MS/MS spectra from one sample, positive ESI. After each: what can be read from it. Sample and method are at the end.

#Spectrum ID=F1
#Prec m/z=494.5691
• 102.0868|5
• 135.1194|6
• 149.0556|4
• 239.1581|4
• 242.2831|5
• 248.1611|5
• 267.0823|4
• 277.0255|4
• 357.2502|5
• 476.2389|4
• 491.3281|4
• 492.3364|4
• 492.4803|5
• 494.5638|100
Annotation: Tentative composition C34H72N+. A better scan would help confirm this. RT 9.1 min.

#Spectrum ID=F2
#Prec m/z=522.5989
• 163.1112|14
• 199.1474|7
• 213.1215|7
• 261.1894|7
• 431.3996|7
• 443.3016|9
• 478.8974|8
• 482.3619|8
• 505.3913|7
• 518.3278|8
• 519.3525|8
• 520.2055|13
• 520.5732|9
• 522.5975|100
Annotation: Tentative composition C36H76N+. A better scan would help confirm this. RT 9.3 min.

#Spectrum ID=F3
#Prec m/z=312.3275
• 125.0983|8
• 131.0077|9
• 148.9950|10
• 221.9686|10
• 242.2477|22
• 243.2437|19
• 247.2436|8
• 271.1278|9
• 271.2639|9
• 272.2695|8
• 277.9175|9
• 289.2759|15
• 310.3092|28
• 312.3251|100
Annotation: Tentative composition C20H42NO+. A better scan would help confirm this. RT 9.3 min.

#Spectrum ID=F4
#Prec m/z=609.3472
• 421.2407|11
• 422.2401|3 C25H32N3O3+
• 476.2577|3
• 479.2448|3
• 493.2596|6
• 494.2653|2
• 508.2780|2 C36H34N3+
• 522.2978|13 C35H40NO3+ (C2H5N3O lost)
• 523.3042|4 C33H39N4O2+ (C4H6O2 lost)
• 580.2989|2
• 581.3112|13 C35H41N4O4+ (C2H4 lost)
• 582.3129|7
• 583.3135|3
• 609.3439|100 precursor
Annotation: Tentative composition C37H45N4O4+. RT 9.6 min.
Chance of each structure for C37H44N4O4 [M+H]+: CCOC(=O)CCC1=C(C)c2cc3[nH]c(cc4[nH]c(cc5nc(cc1n2)C(CCC(=O)OCC)=C5C)c(C)c4CC)c(C)c3C (in silico) (7%); CCOC(=O)CCC1=C(C)C2=NC1=CC1=NC(=CC3=NC(=CC4=NC(=C2)C(CC)=C4C)C=C3C)C(C)(C)C1CCC(=O)OCC (in silico) (4%); CCOC(=O)CCC1=C(CCC(=O)OCC)c2cc3[nH]c(cc4cc(C)c(cc5nc(cc1n2)C(CC)=C5C)[nH]4)c(C)c3CC (4%); none of these (85%)

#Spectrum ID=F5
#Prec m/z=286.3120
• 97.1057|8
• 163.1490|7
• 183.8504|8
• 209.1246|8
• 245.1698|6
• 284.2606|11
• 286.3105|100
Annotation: Tentative composition C18H40NO+. A better scan would help confirm this. RT 9.6 min.

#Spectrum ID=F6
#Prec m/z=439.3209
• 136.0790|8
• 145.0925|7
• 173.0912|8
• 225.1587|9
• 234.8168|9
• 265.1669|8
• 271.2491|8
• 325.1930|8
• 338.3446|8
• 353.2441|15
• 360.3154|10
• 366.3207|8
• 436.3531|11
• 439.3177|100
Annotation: The ion is C27H44NaO3+. Another ion of the same compound would help confirm this. RT 9.7 min.

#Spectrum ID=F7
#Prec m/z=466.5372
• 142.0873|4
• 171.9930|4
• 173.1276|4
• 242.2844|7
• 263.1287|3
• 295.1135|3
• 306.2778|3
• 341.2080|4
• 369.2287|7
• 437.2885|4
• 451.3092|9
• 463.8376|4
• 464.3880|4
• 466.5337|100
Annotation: Tentative composition C32H68N+. A better scan would help confirm this. RT 9.7 min.

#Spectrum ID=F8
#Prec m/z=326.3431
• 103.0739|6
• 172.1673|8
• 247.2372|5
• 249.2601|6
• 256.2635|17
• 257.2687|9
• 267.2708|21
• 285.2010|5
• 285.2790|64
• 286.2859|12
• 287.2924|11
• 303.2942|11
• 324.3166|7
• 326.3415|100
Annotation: The ion is C21H44NO+. A better scan would help confirm this. RT 10.0 min.

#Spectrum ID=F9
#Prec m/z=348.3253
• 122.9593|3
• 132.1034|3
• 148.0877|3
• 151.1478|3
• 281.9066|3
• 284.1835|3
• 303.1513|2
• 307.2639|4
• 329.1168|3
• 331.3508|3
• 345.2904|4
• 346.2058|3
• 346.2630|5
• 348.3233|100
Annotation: Tentative composition C21H43NNaO+. Another ion of the same compound would help confirm this. RT 10.0 min.

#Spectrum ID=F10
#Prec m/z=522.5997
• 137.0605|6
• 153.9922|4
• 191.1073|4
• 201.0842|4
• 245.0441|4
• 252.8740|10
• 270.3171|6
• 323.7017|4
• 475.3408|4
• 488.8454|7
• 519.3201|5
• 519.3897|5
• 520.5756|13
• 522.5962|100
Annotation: Tentative composition C36H76N+. A better scan would help confirm this. RT 10.1 min.

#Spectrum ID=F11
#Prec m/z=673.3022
• 537.2254|8
• 555.2615|6
• 561.3186|7
• 583.2760|13
• 599.2629|18
• 600.2676|14 C37H39NNaO5+ (CH3N3O lost)
• 601.2756|6
• 609.2479|7
• 627.2601|7 C36H36N4NaO5+ (C2H6O lost)
• 628.2667|7
• 655.2908|16 C38H40N4NaO5+ (H2O lost)
• 656.2823|7
• 671.4166|8
• 673.3009|100 precursor
Annotation: Ion C38H42N4NaO6+, likely [M+Na]+ of C38H42N4O6; structure open. A better scan would help confirm this. RT 10.2 min.

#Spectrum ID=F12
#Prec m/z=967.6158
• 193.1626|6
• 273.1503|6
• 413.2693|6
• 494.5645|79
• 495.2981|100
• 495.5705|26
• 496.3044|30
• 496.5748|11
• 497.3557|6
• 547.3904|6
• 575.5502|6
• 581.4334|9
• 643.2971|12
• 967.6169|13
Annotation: Ion C58H90NaO6P2+, likely [2M+Na]+ of C29H45O3P; structure open. Another ion of the same compound would help confirm this. RT 10.3 min.

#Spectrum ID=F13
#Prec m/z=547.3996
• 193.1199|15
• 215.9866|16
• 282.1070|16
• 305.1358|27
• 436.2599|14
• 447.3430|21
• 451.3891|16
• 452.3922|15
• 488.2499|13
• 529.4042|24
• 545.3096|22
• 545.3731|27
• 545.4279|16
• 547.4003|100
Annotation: Tentative composition C33H55O6+. A better scan would help confirm this. RT 10.3 min.

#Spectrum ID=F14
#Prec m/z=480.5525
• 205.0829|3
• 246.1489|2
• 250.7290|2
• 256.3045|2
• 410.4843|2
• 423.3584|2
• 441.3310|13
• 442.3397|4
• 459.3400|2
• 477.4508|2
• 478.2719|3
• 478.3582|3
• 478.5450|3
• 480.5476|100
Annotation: Tentative composition C33H70N+. A better scan would help confirm this. RT 10.6 min.

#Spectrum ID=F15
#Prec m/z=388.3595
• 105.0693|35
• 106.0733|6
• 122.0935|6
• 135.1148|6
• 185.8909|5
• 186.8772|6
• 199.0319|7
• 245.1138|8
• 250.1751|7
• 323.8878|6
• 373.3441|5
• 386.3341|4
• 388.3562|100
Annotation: Tentative composition C26H46NO+. RT 10.6 min.

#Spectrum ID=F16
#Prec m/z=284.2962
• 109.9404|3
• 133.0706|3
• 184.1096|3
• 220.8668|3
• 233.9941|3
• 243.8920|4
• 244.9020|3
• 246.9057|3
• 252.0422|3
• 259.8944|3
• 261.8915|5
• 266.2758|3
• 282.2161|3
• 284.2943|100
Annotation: Tentative composition C18H38NO+. A better scan would help confirm this. RT 10.6 min.

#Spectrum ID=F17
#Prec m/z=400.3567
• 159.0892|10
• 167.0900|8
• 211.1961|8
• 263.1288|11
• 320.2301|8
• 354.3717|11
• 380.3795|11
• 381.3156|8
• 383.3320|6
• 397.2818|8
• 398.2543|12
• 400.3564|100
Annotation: Tentative composition C27H46NO+. A better scan would help confirm this. RT 10.7 min.

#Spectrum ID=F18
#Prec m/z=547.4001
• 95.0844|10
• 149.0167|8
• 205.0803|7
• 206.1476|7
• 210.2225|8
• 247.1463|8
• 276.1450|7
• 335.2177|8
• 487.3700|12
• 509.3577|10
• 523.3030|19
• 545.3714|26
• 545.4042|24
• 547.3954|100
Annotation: Tentative composition C33H55O6+. A better scan would help confirm this. RT 10.7 min.

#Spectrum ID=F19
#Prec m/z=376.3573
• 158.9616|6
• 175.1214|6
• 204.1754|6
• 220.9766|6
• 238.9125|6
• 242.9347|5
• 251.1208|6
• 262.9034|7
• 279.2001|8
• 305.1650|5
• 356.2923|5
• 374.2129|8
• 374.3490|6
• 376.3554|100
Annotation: Tentative composition C23H47NNaO+. Another ion of the same compound would help confirm this. RT 10.8 min.

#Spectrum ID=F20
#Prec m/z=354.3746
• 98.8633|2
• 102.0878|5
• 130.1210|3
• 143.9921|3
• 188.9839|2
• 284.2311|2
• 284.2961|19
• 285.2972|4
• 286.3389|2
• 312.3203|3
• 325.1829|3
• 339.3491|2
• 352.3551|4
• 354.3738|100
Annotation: Likely amylamine-C18:0, CCCCCCCCCCCCCCCCCC(=O)NCCCCC or a close isomer (C23H47NO, [M+H]+). RT 10.8 min.

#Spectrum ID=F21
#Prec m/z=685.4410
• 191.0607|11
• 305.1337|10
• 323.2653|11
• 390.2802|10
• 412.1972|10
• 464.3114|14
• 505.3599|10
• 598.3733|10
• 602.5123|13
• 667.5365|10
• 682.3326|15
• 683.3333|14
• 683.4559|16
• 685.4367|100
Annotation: Tentative composition C42H63NaO4P+. Another ion of the same compound would help confirm this. RT 10.9 min.

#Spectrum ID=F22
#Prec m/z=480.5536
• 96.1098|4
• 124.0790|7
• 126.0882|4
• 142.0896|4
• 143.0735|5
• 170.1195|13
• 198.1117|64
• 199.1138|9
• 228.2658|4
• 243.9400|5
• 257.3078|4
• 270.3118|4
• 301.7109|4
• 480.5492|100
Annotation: Tentative composition C33H70N+. A better scan would help confirm this. RT 11.1 min.

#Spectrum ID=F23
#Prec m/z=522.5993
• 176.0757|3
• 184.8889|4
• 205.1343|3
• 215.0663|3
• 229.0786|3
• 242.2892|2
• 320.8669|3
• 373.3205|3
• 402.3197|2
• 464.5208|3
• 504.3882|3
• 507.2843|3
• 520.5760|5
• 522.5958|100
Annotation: Tentative composition C36H76N+. A better scan would help confirm this. RT 11.1 min.

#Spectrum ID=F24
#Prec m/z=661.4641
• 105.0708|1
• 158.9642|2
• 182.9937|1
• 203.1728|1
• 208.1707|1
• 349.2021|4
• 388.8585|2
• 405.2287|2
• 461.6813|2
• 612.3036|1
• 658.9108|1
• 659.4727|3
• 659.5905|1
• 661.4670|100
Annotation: Tentative composition C37H66NaO8+. RT 11.2 min.

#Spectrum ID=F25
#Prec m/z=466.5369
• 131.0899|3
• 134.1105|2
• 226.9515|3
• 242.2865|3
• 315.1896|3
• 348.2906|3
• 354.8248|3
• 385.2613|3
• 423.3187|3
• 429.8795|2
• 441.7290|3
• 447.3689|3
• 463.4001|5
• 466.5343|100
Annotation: Tentative composition C32H68N+. A better scan would help confirm this. RT 11.3 min.

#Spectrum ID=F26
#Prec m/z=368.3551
• 200.9713|5
• 203.1866|5
• 232.9966|5
• 282.3138|95 C19H40N+ (C4H6O2 lost)
• 283.3199|36
• 298.3075|11 C19H40NO+ (C4H6O lost)
• 308.3325|14 C21H42N+ (C2H4O2 lost)
• 309.3266|7
• 312.3197|6
• 324.3179|6
• 326.3421|58 C21H44NO+ (C2H2O lost)
• 327.3424|11
• 350.2702|7
• 368.3510|100 precursor
Annotation: Tentative composition C23H46NO2+. RT 11.3 min.

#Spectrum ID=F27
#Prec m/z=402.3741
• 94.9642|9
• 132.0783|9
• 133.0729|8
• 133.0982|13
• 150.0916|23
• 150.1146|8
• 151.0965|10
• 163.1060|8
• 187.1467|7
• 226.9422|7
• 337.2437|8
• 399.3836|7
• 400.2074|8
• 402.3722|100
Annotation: Tentative composition C27H48NO+. A better scan would help confirm this. RT 11.5 min.

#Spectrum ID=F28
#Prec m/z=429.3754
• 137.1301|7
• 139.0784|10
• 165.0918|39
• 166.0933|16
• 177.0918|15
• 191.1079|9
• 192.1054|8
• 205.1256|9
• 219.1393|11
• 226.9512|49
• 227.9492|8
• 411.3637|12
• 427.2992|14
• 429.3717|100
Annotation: Tentative composition C29H49O2+. A better scan would help confirm this. RT 11.5 min.

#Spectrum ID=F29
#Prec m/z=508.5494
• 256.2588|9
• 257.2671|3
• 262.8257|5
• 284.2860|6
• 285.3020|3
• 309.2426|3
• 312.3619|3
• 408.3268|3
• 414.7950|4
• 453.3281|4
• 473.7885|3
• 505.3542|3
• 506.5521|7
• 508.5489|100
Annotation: Tentative composition C34H70NO+. A better scan would help confirm this. RT 11.7 min.

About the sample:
Species: Cyanobacteria
Instrument: maXis
Preparation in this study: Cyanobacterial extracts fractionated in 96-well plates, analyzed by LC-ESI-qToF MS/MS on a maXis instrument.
Run details: method: LC-ESI-qToF MS/MS, maXis
Project: Cyanobacteria
